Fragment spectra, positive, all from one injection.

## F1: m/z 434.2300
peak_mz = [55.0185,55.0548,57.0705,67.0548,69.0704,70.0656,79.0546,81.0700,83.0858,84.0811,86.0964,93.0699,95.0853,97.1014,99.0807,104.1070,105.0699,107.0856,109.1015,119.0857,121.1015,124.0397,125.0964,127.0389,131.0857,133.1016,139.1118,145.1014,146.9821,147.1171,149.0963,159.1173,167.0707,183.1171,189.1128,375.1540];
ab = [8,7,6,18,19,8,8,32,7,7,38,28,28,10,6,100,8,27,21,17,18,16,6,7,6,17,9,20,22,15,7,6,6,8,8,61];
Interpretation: Fragments with one fitting formula: 167.0707 C9H11O3+, 159.1173 C12H15+, 149.0963 C10H13O+, 147.1171 C11H15+, 145.1014 C11H13+, 139.1118 C9H15O+, 133.1016 C10H13+, 131.0857 C10H11+, 127.0389 C6H7O3+, 125.0964 C8H13O+, 124.0397 C6H6NO2+, 121.1015 C9H13+, 119.0857 C9H11+, 109.1015 C8H13+, 107.0856 C8H11+, 105.0699 C8H9+, 104.1070 C5H14NO+, 99.0807 C6H11O+, 97.1014 C7H13+, 95.0853 C7H11+, 93.0699 C7H9+, 86.0964 C5H12N+, 84.0811 C5H10N+, 83.0858 C6H11+, 81.0700 C6H9+, 79.0546 C6H7+, 70.0656 C4H8N+, 69.0704 C5H9+, 67.0548 C5H7+, 57.0705 C4H9+, 55.0548 C4H7+. RT 4.4 min.

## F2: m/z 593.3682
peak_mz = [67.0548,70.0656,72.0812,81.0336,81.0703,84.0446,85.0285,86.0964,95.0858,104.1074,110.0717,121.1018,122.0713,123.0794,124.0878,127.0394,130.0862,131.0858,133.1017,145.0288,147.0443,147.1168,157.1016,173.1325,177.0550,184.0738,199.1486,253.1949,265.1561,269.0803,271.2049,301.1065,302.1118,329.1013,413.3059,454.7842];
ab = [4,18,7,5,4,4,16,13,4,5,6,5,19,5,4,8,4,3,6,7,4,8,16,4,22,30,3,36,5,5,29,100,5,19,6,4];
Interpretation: Fragments with one fitting formula: 157.1016 C12H13+, 147.1168 C11H15+, 133.1017 C10H13+, 127.0394 C6H7O3+, 122.0713 C6H8N3+, 86.0964 C5H12N+, 85.0285 C4H5O2+, 72.0812 C4H10N+, 70.0656 C4H8N+. RT 4.1 min.

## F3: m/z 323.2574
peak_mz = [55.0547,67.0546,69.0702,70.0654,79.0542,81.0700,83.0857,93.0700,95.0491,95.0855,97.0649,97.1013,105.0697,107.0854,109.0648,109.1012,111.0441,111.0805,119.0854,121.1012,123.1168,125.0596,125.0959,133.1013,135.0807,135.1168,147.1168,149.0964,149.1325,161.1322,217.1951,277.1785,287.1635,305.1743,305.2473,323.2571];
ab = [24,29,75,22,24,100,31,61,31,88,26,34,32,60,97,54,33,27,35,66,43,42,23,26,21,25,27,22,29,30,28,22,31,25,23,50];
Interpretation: Neutral losses: H2O to 305.2473. Fragments with one fitting formula: 161.1322 C12H17+, 149.1325 C11H17+, 149.0964 C10H13O+, 147.1168 C11H15+, 135.1168 C10H15+, 135.0807 C9H11O+, 133.1013 C10H13+, 125.0959 C8H13O+, 125.0596 C7H9O2+, 123.1168 C9H15+, 121.1012 C9H13+, 119.0854 C9H11+, 111.0805 C7H11O+, 111.0441 C6H7O2+, 109.1012 C8H13+, 109.0648 C7H9O+, 107.0854 C8H11+, 105.0697 C8H9+, 97.1013 C7H13+, 97.0649 C6H9O+, 95.0855 C7H11+, 95.0491 C6H7O+, 93.0700 C7H9+, 83.0857 C6H11+, 81.0700 C6H9+, 79.0542 C6H7+, 70.0654 C4H8N+, 69.0702 C5H9+, 67.0546 C5H7+, 55.0547 C4H7+. RT 4.3 min.

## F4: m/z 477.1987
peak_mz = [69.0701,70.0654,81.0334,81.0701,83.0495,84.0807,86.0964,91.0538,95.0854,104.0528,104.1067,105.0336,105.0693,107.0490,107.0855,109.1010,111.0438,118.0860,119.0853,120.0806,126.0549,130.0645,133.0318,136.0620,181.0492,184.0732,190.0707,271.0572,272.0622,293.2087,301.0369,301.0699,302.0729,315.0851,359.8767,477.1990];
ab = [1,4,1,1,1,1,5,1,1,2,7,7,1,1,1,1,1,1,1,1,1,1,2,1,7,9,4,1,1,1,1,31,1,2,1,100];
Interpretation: Ion C25H30N2NaO6+, likely [M+Na]+ of C25H30N2O6; structure open. Another ion of the same compound would help confirm this. (p = 0.79). RT 4.0 min.
Peaks:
477.1990: precursor
301.0699: C16H13O6+
190.0707: C7H12NO5+
184.0732: C10H11NNaO+
181.0492: C9H9O4+
130.0645: C9H8N+
118.0860: C5H12NO2+
109.1010: C8H13+
105.0336: C7H5O+
104.1067: C5H14NO+
95.0854: C7H11+
86.0964: C5H12N+
70.0654: C4H8N+
69.0701: C5H9+

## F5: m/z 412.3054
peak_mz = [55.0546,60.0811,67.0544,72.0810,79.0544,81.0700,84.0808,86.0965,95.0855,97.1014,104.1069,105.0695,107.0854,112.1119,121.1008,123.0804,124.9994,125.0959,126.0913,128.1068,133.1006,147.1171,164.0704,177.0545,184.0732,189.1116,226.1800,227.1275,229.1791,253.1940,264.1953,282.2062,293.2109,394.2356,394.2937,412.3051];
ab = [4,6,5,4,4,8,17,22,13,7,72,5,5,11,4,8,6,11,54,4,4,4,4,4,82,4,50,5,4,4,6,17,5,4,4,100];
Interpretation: Fragments with one fitting formula: 147.1171 C11H15+, 126.0913 C7H12NO+, 125.0959 C8H13O+, 123.0804 C8H11O+, 121.1008 C9H13+, 112.1119 C7H14N+, 107.0854 C8H11+, 105.0695 C8H9+, 104.1069 C5H14NO+, 97.1014 C7H13+, 95.0855 C7H11+, 86.0965 C5H12N+, 84.0808 C5H10N+, 81.0700 C6H9+, 79.0544 C6H7+, 67.0544 C5H7+, 60.0811 C3H10N+. RT 4.4 min.

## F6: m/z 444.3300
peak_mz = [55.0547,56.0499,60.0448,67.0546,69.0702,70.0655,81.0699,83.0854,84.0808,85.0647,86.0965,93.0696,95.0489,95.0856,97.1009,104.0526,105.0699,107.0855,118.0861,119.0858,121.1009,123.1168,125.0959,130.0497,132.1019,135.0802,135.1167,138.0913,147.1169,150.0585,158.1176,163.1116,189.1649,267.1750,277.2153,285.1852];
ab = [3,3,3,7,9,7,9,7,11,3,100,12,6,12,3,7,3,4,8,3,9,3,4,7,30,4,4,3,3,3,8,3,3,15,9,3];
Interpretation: Fragments with one fitting formula: 158.1176 C8H16NO2+, 132.1019 C6H14NO2+, 130.0497 C5H8NO3+, 121.1009 C9H13+, 118.0861 C5H12NO2+, 95.0856 C7H11+, 95.0489 C6H7O+, 93.0696 C7H9+, 86.0965 C5H12N+, 84.0808 C5H10N+, 83.0854 C6H11+, 81.0699 C6H9+, 70.0655 C4H8N+, 69.0702 C5H9+, 67.0546 C5H7+. Candidate ion formulas, none certain: C24H46NO6+ 0.14. RT 4.5 min.

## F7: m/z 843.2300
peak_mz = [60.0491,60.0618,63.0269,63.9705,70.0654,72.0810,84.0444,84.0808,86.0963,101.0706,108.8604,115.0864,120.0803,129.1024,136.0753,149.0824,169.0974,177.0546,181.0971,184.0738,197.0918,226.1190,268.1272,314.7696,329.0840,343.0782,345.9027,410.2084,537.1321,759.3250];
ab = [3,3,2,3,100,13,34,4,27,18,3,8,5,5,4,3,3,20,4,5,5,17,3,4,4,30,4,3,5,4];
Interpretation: Fragments with one fitting formula: 129.1024 C6H13N2O+, 120.0803 C8H10N+, 115.0864 C5H11N2O+, 101.0706 C4H9N2O+, 86.0963 C5H12N+, 84.0444 C4H6NO+, 72.0810 C4H10N+, 70.0654 C4H8N+. RT 4.3 min.

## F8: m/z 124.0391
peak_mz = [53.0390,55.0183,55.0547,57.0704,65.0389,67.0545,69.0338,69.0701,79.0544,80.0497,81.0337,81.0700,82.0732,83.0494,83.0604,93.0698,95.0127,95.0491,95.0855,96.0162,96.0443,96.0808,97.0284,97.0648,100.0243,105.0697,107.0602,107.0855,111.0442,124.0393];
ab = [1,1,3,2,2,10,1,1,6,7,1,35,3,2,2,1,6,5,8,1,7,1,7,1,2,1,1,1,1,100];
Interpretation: Ion C6H6NO2+, likely [M+H]+ of C6H5NO2; structure open. RT 4.0 min.

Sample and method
Source given for the study: C57BL/6N
MS platform: Q Exactive
Run details: time: surgery; latitude and longitude as deposited: 42.06 N, 87.67 W; method: C18 reverse phase, positive mode, Q Exactive; material: control food; extract: methanol-water (1:1)
Data set: ONR Primary - Stool
Repository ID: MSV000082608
